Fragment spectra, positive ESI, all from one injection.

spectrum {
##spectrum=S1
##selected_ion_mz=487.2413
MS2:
84.0807  128 C5H10N+
86.0966  295 C5H12N+
110.0707  359 C5H8N3+
120.0804  118
129.1014  571
136.0750  999 C8H10NO+
137.0786  93
147.0432  79 C9H7O2+
173.1271  101 C8H17N2O2+
181.0966  143 C9H13N2O2+
198.1226  79 C9H16N3O2+
223.1072  373 C11H15N2O3+
226.1180  157 C10H16N3O3+
244.0923  86 C9H14N3O5+
244.1263  83
292.1272  87 C14H18N3O4+
390.1681  109 C19H24N3O6+ (C2H11NO3 lost)
407.1918  91 C19H27N4O6+ (C2H8O3 lost)
}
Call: Ion formula probably C21H35N4O9+. This spectrum alone may not be enough to confirm it. Retention time: 3.0 min.

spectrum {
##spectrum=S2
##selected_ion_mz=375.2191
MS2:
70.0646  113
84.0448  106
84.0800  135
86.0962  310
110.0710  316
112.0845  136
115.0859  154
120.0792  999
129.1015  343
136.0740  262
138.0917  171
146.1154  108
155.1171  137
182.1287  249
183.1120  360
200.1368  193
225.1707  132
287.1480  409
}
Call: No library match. No confident formula. Fragments with one fitting formula: 138.0917 C8H12NO+, 115.0859 C5H11N2O+, 86.0962 C5H12N+, 84.0800 C5H10N+, 84.0448 C4H6NO+, 70.0646 C4H8N+. Retention time: 3.2 min.

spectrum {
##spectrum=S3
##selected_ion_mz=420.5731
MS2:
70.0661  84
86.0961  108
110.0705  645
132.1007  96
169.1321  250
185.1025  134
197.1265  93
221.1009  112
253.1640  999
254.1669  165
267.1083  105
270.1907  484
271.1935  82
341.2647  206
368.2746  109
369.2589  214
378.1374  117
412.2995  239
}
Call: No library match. No confident formula. Fragments with one fitting formula: 110.0705 C5H8N3+, 86.0961 C5H12N+, 70.0661 C4H8N+. Retention time: 3.2 min.

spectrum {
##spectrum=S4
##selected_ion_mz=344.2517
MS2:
72.0813  345 C4H10N+
74.0600  55 C3H8NO+
86.0959  999 C5H12N+
87.0982  58
120.0782  99
128.1047  72
129.1022  65
132.1015  95 C6H14NO2+
146.1166  346 C7H16NO2+
173.1272  113 C8H17N2O2+
185.1630  911
186.1681  71
187.1425  74 C9H19N2O2+
213.1580  74 C11H21N2O2+
231.1694  158 C11H23N2O3+
247.1655  123 C11H23N2O4+ (C6H11N lost)
}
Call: Tentatively Val-Leu-Ile, CCC(C)C(NC(=O)C(CC(C)C)NC(=O)C(N)C(C)C)C(=O)O or a related isomer (C17H33N3O4, [M+H]+). Class: Polypeptides. Retention time: 3.3 min.
Ranked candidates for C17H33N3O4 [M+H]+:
Val-Ile-Ile, CCC(C)C(NC(=O)C(NC(=O)C(N)C(C)C)C(C)CC)C(=O)O 6%
Val-Ile-Leu, CCC(C)C(NC(=O)C(N)C(C)C)C(=O)NC(CC(C)C)C(=O)O 4%
Val-Leu-Ile, CCC(C)C(NC(=O)C(CC(C)C)NC(=O)C(N)C(C)C)C(=O)O 3%
none of these 87%

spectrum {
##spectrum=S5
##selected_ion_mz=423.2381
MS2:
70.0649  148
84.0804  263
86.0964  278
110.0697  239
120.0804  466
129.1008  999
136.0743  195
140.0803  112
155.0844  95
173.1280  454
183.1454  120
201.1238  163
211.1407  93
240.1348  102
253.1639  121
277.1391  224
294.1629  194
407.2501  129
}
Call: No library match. No confident formula. Fragments with one fitting formula: 86.0964 C5H12N+, 84.0804 C5H10N+, 70.0649 C4H8N+. Retention time: 3.4 min.

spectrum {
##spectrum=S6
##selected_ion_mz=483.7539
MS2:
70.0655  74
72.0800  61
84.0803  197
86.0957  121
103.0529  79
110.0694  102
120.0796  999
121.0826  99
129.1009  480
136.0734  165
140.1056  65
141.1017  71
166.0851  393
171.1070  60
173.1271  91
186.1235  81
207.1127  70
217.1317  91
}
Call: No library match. No confident formula. Fragments with one fitting formula: 86.0957 C5H12N+, 84.0803 C5H10N+, 72.0800 C4H10N+, 70.0655 C4H8N+. Retention time: 3.4 min.

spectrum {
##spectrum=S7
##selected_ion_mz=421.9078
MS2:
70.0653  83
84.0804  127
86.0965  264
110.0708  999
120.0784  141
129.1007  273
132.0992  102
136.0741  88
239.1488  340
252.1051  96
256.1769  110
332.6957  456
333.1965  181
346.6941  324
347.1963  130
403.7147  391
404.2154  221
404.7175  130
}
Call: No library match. No confident formula. Fragments with one fitting formula: 86.0965 C5H12N+, 84.0804 C5H10N+, 70.0653 C4H8N+. Retention time: 3.4 min.

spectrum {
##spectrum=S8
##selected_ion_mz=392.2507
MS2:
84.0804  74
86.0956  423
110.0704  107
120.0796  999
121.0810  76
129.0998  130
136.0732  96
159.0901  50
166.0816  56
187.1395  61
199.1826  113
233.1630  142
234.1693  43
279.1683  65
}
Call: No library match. No confident formula. Fragments with one fitting formula: 110.0704 C5H8N3+, 86.0956 C5H12N+, 84.0804 C5H10N+. Retention time: 3.8 min.

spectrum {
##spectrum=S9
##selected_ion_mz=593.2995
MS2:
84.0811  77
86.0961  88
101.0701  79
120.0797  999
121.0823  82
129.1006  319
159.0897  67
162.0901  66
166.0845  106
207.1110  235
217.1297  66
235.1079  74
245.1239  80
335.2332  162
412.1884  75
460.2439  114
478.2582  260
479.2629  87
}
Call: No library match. No confident formula. Fragments with one fitting formula: 101.0701 C4H9N2O+, 86.0961 C5H12N+, 84.0811 C5H10N+. Retention time: 3.8 min.

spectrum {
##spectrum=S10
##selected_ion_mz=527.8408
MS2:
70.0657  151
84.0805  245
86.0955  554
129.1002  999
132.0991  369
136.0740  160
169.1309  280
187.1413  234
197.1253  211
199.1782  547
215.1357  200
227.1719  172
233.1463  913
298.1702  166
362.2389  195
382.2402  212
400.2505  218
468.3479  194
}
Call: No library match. No confident formula. Fragments with one fitting formula: 86.0955 C5H12N+, 84.0805 C5H10N+, 70.0657 C4H8N+. Retention time: 3.8 min.

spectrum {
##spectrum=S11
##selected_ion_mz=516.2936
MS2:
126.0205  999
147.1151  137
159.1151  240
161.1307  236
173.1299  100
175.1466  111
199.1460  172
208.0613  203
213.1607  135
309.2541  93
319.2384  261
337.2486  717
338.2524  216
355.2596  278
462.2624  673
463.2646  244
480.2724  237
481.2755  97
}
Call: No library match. No confident formula. Losses from the precursor: 2 H2O to 480.2724, 3 H2O to 462.2624. Retention time: 4.0 min.

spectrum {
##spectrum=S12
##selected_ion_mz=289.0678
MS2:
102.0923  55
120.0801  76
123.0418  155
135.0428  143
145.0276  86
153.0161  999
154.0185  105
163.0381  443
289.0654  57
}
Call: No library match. No confident formula. Retention time: 4.0 min.

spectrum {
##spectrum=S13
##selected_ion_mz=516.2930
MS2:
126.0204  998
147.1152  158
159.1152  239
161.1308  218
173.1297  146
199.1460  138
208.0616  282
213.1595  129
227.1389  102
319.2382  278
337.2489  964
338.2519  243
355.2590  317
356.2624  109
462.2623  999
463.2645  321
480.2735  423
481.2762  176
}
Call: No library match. No confident formula. Losses from the precursor: 2 H2O to 480.2735, 3 H2O to 462.2623. Retention time: 4.0 min.

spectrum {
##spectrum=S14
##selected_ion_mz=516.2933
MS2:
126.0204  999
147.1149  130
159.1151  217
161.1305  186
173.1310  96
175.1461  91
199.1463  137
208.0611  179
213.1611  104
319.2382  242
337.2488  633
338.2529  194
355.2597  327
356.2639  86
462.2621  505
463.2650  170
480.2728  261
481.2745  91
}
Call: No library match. No confident formula. Losses from the precursor: 2 H2O to 480.2728, 3 H2O to 462.2621. Retention time: 4.0 min.

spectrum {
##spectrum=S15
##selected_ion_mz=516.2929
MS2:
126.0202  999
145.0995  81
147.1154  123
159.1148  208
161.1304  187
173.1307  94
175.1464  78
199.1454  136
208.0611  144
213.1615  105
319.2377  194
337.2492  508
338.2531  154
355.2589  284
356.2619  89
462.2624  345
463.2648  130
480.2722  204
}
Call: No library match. No confident formula. Losses from the precursor: 2 H2O to 480.2722, 3 H2O to 462.2624. Retention time: 4.0 min.

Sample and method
Organism or sample type: Mus musculus
MS platform: impact
Method: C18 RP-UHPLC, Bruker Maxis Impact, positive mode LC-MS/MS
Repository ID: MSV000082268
